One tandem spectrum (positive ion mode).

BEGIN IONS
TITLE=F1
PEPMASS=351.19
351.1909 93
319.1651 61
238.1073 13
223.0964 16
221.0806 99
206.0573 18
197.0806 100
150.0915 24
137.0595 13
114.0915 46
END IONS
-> Unassigned. RT = 101 s

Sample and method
Organism: Euphorbiaceae
Mass spectrometer: Q-Exactive Plus
Preparation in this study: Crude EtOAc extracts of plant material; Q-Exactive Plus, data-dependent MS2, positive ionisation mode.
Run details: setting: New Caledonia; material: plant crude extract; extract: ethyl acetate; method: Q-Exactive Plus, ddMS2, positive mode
Data set: New Caledonian Euphorbiaceae part1
Repository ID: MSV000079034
